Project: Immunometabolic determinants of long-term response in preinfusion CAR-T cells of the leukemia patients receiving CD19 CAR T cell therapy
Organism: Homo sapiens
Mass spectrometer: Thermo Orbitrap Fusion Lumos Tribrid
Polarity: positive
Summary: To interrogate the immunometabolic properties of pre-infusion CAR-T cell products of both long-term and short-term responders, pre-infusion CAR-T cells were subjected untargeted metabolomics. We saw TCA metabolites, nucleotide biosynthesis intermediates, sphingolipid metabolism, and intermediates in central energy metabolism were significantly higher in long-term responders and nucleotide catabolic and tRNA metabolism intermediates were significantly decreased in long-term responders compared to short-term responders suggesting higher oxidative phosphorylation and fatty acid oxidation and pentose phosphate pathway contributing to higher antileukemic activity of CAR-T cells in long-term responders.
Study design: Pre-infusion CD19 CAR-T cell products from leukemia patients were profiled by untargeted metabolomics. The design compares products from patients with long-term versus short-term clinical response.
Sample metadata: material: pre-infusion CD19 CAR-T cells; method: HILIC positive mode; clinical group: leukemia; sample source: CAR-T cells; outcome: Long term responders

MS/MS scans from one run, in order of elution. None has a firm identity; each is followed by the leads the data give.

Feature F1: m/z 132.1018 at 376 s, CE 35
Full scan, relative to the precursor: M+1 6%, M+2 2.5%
top (over 60%)	86.096 [C5H12N+ (loss of CH2O2)]
mid (5 to 25%)	69.070 [C5H9+ (loss of CH5NO2)] / 72.081 [C4H10N+ (loss of C2H4O2)] / 87.044 [C4H7O2+ (loss of C2H7N)] / 104.058 / 132.102 [C6H14NO2+ precursor]
Which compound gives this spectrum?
[M+H]+ of C6H13NO2; a weak lead is Leucine, CC(C)CC(N)C(=O)O or something close to it. Class: Carboxylic acids and derivatives.
Candidates for C6H13NO2 [M+H]+, with the chance of each: 54% Leucine, CC(C)CC(N)C(=O)O | 9% Isoleucine, CCC(C)C(N)C(=O)O | 37% other

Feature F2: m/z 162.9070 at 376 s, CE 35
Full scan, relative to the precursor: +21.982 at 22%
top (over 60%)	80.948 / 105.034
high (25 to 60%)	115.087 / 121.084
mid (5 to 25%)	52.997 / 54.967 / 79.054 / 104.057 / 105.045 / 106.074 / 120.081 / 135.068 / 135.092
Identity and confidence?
No confident match or formula.

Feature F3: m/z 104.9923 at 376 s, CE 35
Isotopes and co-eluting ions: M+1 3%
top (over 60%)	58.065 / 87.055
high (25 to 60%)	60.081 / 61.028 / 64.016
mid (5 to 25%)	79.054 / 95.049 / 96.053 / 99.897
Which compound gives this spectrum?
No confident match or formula.

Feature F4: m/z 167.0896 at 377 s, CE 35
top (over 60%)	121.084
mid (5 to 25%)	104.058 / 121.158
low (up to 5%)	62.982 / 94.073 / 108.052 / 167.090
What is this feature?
The ion is C9H12NO2+. The selected precursor is its M+1 isotope peak. The spectrum may be mixed.

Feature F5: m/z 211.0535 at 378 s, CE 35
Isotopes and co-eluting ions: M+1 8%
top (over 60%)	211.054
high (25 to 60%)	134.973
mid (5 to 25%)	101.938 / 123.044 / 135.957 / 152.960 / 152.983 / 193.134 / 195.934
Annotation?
Likely inorganic or metal-containing ion.

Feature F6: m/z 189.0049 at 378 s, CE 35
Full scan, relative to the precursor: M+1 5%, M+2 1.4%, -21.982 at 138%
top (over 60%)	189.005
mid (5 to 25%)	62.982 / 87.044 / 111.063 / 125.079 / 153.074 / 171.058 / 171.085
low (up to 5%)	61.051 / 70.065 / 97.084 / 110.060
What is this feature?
Unknown.

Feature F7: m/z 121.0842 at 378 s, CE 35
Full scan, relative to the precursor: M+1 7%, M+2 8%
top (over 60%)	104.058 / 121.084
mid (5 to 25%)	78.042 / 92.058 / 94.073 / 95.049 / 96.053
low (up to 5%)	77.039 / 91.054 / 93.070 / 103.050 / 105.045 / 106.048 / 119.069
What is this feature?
Neutral losses: NH3 to 104.058, HCN to 94.073.

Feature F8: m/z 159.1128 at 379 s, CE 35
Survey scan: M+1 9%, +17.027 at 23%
top (over 60%)	131.118 [C6H15N2O+ (loss of CO)]
mid (5 to 25%)	70.065 [C4H8N+ (loss of C3H7NO2)] / 88.076 [C4H10NO+ (loss of C3H5NO)] / 159.113 [C7H15N2O2+ precursor]
low (up to 5%)	72.081 / 84.081 [C5H10N+ (loss of C2H5NO2)] / 87.092 / 98.060 [C5H8NO+ (loss of C2H7NO)] / 113.107 [C6H13N2+ (loss of CH2O2)] / 116.070 / 129.102
What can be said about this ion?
[M+H]+ of C7H14N2O2, probably 4-(2-hydroxyethyl)piperazine-1-carbaldehyde, O=CN1CCN(CCO)CC1. Class: Diazinanes.
Candidates for C7H14N2O2 [M+H]+, with the chance of each: 74% 4-(2-hydroxyethyl)piperazine-1-carbaldehyde, O=CN1CCN(CCO)CC1 | 3% 1-(2-hydroxyethyl)-3-methylpiperazin-2-one, CC1NCCN(CCO)C1=O | 23% other

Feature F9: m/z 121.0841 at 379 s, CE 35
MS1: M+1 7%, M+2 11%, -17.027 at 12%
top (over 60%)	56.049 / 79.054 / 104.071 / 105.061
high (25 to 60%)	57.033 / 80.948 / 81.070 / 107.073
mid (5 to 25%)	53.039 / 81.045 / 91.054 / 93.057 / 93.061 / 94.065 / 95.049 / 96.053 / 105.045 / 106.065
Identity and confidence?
No annotation.

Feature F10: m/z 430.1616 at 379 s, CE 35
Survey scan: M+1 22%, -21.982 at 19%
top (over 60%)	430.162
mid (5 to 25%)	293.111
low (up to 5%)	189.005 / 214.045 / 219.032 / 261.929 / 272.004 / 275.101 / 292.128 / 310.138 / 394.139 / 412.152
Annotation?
Neutral losses: H2O to 412.152. Ranked ion formulas (unconfirmed): C16H29N3NaO7S+ 0.72; C22H28N3O2S2+ 0.28. If right, neutral C16H29N3O7S, [M+Na]+. If C16H29N3NaO7S+: assigned ions: 412.152 C16H27N3NaO6S+, 310.138 C12H21N3NaO5+, 293.111 C12H18N2NaO5+, 292.128 C12H19N3NaO4+, 214.045 C7H8N3O5+.

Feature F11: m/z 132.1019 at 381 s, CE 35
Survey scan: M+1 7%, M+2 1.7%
top (over 60%)	86.096 [C5H12N+ (loss of CH2O2)]
mid (5 to 25%)	69.070 [C5H9+ (loss of CH5NO2)]
low (up to 5%)	72.081 / 87.044 / 104.058 / 132.102 [C6H14NO2+ precursor]
What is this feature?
[M+H]+ of C6H13NO2; a weak lead is Isoleucine, CCC(C)C(N)C(=O)O or something close to it. Class: Carboxylic acids and derivatives.
Candidates for C6H13NO2 [M+H]+, with the chance of each: 53% Isoleucine, CCC(C)C(N)C(=O)O | 9% Leucine, CC(C)CC(N)C(=O)O | 3% Norleucine, CCCCC(N)C(=O)O | 35% other

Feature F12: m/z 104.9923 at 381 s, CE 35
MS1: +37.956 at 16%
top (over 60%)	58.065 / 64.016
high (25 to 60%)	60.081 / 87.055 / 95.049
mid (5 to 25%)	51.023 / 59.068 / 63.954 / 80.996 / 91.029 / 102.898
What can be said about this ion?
Not annotated.

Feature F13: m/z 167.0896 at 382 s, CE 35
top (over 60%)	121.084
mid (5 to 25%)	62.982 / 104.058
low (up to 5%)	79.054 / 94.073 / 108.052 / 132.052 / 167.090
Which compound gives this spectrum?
The ion is C9H12NO2+. The selected precursor is its M+1 isotope peak. The spectrum may be mixed.

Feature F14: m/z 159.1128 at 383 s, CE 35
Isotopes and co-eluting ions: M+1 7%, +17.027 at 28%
top (over 60%)	131.118 [C6H15N2O+ (loss of CO)]
mid (5 to 25%)	70.065 [C4H8N+ (loss of C3H7NO2)] / 88.076 [C4H10NO+ (loss of C3H5NO)] / 159.113 [C7H15N2O2+ precursor]
low (up to 5%)	84.081 / 98.060 / 113.107 [C6H13N2+ (loss of CH2O2)] / 116.071 / 129.102
Best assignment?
[M+H]+ of C7H14N2O2, probably 4-(2-hydroxyethyl)piperazine-1-carbaldehyde, O=CN1CCN(CCO)CC1. Class: Diazinanes.
Candidates for C7H14N2O2 [M+H]+, with the chance of each: 74% 4-(2-hydroxyethyl)piperazine-1-carbaldehyde, O=CN1CCN(CCO)CC1 | 3% 1-(2-hydroxyethyl)-3-methylpiperazin-2-one, CC1NCCN(CCO)C1=O | 23% other

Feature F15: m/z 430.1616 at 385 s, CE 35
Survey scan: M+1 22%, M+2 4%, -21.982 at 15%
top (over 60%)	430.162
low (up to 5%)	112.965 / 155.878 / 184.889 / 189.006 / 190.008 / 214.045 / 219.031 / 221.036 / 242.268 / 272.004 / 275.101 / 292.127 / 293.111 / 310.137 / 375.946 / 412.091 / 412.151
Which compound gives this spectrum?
Neutral losses: H2O to 412.151. Ranked ion formulas (unconfirmed): C22H28N3O2S2+ 0.37; C16H29N3NaO7S+ 0.25.

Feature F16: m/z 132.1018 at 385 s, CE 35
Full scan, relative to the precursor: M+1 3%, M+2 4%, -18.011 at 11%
top (over 60%)	86.096 [C5H12N+ (loss of CH2O2)]
mid (5 to 25%)	69.070 [C5H9+ (loss of CH5NO2)] / 72.081 [C4H10N+ (loss of C2H4O2)] / 87.044 [C4H7O2+ (loss of C2H7N)] / 132.102 [C6H14NO2+ precursor]
low (up to 5%)	91.054 / 104.058
Which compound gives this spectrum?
[M+H]+ of C6H13NO2; a weak lead is Leucine, CC(C)CC(N)C(=O)O or something close to it. Class: Carboxylic acids and derivatives.
Candidates for C6H13NO2 [M+H]+, with the chance of each: 54% Leucine, CC(C)CC(N)C(=O)O | 9% Isoleucine, CCC(C)C(N)C(=O)O | 37% other

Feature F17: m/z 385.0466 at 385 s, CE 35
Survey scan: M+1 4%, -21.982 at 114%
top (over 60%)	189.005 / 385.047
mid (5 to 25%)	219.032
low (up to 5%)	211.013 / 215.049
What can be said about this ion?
Ranked ion formulas (unconfirmed): C16H14N2NaO6S+ 0.12.

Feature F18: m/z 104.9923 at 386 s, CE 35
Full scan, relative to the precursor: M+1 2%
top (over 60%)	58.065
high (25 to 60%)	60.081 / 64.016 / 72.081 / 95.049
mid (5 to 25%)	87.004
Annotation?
No annotation.

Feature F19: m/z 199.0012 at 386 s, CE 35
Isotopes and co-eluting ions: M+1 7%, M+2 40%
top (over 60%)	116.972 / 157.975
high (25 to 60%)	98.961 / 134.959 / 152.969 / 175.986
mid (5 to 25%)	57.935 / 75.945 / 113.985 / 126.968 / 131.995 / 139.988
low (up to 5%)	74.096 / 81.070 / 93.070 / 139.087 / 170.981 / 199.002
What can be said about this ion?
Likely inorganic or metal-containing ion.

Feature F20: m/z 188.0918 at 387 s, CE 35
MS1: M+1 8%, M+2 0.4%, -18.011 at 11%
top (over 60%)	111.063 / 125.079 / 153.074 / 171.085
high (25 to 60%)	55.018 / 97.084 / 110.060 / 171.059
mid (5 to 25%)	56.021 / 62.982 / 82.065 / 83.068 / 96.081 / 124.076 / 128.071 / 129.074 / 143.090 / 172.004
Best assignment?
Ion formula probably C8H14NO4+. Some main peaks are unassigned, so the spectrum may be mixed.

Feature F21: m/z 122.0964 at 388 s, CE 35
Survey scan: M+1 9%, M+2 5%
top (over 60%)	122.096 [C8H12N+ precursor]
mid (5 to 25%)	79.054 [C6H7+ (loss of C2H5N)] / 104.071
low (up to 5%)	53.039 [C4H5+ (loss of C4H7N)] / 55.022 / 56.049 [C3H6N+ (loss of C5H6)] / 57.033 / 80.948 / 81.045 / 81.070 [C6H9+ (loss of C2H3N)] / 93.057 [C6H7N+•] / 93.078 / 94.065 [C6H8N+ (loss of C2H4)] / 95.049 / 95.060 / 105.061 / 106.065 [C7H8N+ (loss of CH4)] / 107.073 [C7H9N+•]
What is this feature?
The ion is C8H12N+. This scan alone may not settle the call.

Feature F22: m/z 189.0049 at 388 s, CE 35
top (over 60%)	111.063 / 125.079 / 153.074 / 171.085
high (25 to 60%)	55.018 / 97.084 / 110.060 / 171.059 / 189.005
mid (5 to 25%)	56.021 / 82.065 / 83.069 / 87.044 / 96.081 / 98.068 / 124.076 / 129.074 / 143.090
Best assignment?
Fragments with one fitting formula: 55.018 C3H3O+. The spectrum may be mixed.

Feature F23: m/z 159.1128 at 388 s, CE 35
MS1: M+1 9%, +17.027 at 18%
top (over 60%)	131.118 [C6H15N2O+ (loss of CO)]
mid (5 to 25%)	70.065 [C4H8N+ (loss of C3H7NO2)] / 88.076 [C4H10NO+ (loss of C3H5NO)] / 159.113 [C7H15N2O2+ precursor]
low (up to 5%)	56.049 / 84.081 / 87.092 / 98.060 / 113.107 / 116.071 / 129.102
What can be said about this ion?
[M+H]+ of C7H14N2O2, probably 4-(2-hydroxyethyl)piperazine-1-carbaldehyde, O=CN1CCN(CCO)CC1. Class: Diazinanes.
Candidates for C7H14N2O2 [M+H]+, with the chance of each: 74% 4-(2-hydroxyethyl)piperazine-1-carbaldehyde, O=CN1CCN(CCO)CC1 | 3% 1-(2-hydroxyethyl)-3-methylpiperazin-2-one, CC1NCCN(CCO)C1=O | 23% other

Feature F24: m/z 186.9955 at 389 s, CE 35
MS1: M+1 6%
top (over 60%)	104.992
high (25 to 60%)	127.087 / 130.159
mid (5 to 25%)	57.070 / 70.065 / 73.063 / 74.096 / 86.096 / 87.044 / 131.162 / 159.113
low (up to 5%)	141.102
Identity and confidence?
Unassigned.

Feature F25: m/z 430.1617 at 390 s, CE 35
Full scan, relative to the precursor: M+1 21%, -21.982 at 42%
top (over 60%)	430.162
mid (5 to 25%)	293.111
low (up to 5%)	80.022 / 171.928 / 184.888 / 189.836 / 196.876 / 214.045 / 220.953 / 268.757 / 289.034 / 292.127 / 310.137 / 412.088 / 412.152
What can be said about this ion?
Neutral losses: H2O to 412.152. Ranked ion formulas (unconfirmed): C16H29N3NaO7S+ 0.67. If right, neutral C16H29N3O7S, [M+Na]+. If C16H29N3NaO7S+: main product ions: 412.152 C16H27N3NaO6S+, 310.137 C12H21N3NaO5+, 293.111 C12H18N2NaO5+, 292.127 C12H19N3NaO4+, 289.034 C9H14NaO7S+.
